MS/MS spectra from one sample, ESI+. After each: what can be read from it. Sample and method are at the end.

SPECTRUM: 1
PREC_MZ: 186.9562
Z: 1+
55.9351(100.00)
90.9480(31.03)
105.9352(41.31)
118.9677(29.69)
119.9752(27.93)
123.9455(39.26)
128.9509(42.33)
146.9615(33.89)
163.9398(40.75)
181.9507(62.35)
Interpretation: Reads as inorganic or metal-containing ion. (p = 0.80). Eluted at 8.8 min.

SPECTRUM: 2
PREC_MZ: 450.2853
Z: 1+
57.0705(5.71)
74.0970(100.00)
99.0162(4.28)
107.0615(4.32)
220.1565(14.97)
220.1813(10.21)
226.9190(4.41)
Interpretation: Ion formula probably C25H40NO6+. This scan alone may not settle the call. (p = 0.70). Eluted at 8.6 min.
Peaks: 74.0970 = C4H12N+; 57.0705 = C4H9+

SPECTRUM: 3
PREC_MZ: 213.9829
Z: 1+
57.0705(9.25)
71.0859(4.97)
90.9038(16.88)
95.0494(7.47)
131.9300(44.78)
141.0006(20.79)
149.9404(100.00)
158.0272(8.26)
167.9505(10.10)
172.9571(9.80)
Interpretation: Reads as inorganic or metal-containing ion. This scan alone may not settle the call. (p = 0.78). Eluted at 8.7 min.

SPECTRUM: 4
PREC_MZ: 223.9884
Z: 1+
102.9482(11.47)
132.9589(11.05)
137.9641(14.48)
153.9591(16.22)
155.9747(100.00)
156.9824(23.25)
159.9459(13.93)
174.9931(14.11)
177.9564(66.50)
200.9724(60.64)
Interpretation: Reads as inorganic or metal-containing ion. (p = 0.80). Eluted at 8.6 min.

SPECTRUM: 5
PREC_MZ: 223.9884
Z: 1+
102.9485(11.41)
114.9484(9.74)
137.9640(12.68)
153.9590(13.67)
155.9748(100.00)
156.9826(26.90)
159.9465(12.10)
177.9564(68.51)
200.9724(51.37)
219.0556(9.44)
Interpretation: Reads as inorganic or metal-containing ion. (p = 0.80). Eluted at 8.8 min.

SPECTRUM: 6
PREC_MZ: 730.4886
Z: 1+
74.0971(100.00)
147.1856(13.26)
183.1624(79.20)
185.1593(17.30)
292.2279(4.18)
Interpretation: Candidate ion formulas, none certain: C42H68NO9+, score 0.58. The first would be C42H67NO9 as [M+H]+. If C42H68NO9+: main product ions: 292.2279 C18H30NO2+, 74.0971 C4H12N+. Eluted at 8.7 min.

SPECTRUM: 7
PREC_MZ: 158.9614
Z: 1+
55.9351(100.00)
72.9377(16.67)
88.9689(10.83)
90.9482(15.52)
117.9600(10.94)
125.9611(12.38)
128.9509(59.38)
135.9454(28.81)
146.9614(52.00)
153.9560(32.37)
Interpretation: Reads as inorganic or metal-containing ion. (p = 0.80). Eluted at 8.8 min.

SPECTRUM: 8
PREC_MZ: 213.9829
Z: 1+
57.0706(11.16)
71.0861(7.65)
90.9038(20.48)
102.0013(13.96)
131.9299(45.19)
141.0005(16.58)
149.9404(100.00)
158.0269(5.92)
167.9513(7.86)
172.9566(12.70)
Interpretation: Reads as inorganic or metal-containing ion. This scan alone may not settle the call. (p = 0.78). Eluted at 8.8 min.

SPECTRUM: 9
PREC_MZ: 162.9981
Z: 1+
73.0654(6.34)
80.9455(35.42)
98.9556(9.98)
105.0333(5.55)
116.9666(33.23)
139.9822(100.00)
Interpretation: Reads as inorganic or metal-containing ion. (p = 0.80). Eluted at 8.8 min.

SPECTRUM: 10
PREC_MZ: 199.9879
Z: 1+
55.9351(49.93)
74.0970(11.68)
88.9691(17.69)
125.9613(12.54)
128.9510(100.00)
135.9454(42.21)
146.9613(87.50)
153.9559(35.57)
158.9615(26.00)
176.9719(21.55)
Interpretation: Reads as inorganic or metal-containing ion. (p = 0.80). Eluted at 8.5 min.

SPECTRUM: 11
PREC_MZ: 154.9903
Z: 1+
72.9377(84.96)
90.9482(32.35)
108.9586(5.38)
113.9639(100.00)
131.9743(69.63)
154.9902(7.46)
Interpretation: Reads as inorganic or metal-containing ion. (p = 0.80). Eluted at 8.6 min.

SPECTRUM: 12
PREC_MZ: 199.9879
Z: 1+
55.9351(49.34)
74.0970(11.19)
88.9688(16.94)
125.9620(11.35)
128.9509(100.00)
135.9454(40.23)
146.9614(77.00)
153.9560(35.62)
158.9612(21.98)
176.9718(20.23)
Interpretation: Reads as inorganic or metal-containing ion. (p = 0.80). Eluted at 8.7 min.

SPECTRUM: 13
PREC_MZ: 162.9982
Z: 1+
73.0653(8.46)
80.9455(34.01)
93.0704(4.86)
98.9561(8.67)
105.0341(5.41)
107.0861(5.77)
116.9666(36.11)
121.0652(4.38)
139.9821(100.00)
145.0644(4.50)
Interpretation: Reads as inorganic or metal-containing ion. (p = 0.80). Eluted at 8.7 min.

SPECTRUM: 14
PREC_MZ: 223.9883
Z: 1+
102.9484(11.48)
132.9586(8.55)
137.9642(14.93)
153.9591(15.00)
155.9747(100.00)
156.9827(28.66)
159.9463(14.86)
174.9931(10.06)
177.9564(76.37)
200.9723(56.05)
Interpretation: Reads as inorganic or metal-containing ion. (p = 0.80). Eluted at 8.7 min.

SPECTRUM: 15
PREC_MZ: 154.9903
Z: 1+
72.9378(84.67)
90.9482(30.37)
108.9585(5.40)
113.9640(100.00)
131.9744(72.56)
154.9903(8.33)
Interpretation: Reads as inorganic or metal-containing ion. (p = 0.80). Eluted at 8.7 min.

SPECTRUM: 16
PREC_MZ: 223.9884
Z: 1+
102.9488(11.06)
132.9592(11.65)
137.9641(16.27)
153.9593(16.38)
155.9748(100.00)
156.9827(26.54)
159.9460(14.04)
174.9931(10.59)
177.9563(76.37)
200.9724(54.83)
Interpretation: Reads as inorganic or metal-containing ion. (p = 0.80). Eluted at 8.5 min.

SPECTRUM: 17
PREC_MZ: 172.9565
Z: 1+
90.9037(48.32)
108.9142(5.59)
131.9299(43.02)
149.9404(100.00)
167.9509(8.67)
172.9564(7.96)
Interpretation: Reads as inorganic or metal-containing ion. (p = 0.80). Eluted at 8.6 min.

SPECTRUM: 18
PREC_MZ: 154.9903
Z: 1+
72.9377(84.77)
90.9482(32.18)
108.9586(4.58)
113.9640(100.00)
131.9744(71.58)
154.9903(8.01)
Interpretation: Reads as inorganic or metal-containing ion. (p = 0.80). Eluted at 8.8 min.

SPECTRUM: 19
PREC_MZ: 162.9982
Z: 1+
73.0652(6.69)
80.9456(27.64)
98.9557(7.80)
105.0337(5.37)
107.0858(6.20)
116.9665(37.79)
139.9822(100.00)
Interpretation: Reads as inorganic or metal-containing ion. (p = 0.80). Eluted at 8.5 min.

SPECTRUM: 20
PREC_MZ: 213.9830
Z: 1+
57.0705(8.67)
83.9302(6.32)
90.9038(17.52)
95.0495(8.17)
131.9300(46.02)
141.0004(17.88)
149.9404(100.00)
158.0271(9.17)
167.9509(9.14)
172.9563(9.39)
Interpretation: Reads as inorganic or metal-containing ion. This scan alone may not settle the call. (p = 0.78). Eluted at 8.6 min.

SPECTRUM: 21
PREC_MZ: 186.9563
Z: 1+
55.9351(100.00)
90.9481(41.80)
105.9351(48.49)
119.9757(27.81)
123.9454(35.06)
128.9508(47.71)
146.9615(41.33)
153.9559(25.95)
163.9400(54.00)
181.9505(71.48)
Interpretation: Reads as inorganic or metal-containing ion. (p = 0.80). Eluted at 8.6 min.

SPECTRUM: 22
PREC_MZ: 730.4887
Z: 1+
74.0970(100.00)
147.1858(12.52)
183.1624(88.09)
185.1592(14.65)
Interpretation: Fragments with one fitting formula: 74.0970 C4H12N+. Candidate ion formulas, none certain: C42H68NO9+, score 0.61. The first would be C42H67NO9 as [M+H]+. Eluted at 8.7 min.

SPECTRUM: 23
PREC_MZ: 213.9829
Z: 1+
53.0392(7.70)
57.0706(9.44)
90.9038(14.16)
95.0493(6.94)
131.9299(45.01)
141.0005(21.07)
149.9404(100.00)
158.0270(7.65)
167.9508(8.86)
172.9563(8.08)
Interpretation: Reads as inorganic or metal-containing ion. This scan alone may not settle the call. (p = 0.78). Eluted at 8.5 min.

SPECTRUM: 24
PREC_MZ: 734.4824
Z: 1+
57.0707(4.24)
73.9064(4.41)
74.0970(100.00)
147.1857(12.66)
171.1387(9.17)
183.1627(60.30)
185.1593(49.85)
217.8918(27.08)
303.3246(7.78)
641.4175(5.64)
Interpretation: Fragments with one fitting formula: 171.1387 C10H19O2+, 74.0970 C4H12N+. Eluted at 8.6 min.

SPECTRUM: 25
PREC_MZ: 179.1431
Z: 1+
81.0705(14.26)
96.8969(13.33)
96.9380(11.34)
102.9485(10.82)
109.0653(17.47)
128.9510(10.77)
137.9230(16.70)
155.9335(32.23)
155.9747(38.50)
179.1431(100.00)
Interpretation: Ion formula C12H19O+; adduct and structure open. This scan alone may not settle the call. Eluted at 8.8 min.

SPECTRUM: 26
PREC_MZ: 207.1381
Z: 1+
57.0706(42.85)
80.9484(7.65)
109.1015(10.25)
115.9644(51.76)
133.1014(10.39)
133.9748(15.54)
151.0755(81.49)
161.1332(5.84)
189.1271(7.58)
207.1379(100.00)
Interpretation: C13H19O2+; most likely C13H18O2 as [M+H]+. No structure assigned. (p = 0.76). Eluted at 8.6 min.
Peaks: 207.1379 = precursor; 189.1271 = C13H17O+ (loss of H2O); 161.1332 = C12H17+ (loss of CH2O2); 151.0755 = C9H11O2+ (loss of C4H8); 133.1014 = C10H13+ (loss of C3H6O2); 109.1015 = C8H13+ (loss of C5H6O2); 57.0706 = C4H9+ (loss of C9H10O2)

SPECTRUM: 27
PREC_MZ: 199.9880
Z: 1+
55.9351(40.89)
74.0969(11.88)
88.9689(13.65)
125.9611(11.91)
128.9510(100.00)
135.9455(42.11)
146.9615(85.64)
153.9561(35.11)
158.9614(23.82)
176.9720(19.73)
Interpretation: Reads as inorganic or metal-containing ion. (p = 0.80). Eluted at 8.6 min.

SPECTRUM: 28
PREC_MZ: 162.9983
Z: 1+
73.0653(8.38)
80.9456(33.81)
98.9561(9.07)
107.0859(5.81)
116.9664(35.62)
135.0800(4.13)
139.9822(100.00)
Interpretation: Reads as inorganic or metal-containing ion. (p = 0.80). Eluted at 8.6 min.

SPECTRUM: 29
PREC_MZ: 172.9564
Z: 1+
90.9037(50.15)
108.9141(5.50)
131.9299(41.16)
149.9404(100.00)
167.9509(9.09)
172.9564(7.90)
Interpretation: Reads as inorganic or metal-containing ion. (p = 0.80). Eluted at 8.7 min.

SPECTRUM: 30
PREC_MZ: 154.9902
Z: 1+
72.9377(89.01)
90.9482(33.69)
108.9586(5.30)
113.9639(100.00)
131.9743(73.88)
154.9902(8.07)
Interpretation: Reads as inorganic or metal-containing ion. (p = 0.80). Eluted at 8.5 min.

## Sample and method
Source given for the study: environmental samples
Acquired on: Q Exactive
Material: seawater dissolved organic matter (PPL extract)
Setting: shipboard incubation experiment
Method: LC-MS/MS positive mode, Q Exactive
Study: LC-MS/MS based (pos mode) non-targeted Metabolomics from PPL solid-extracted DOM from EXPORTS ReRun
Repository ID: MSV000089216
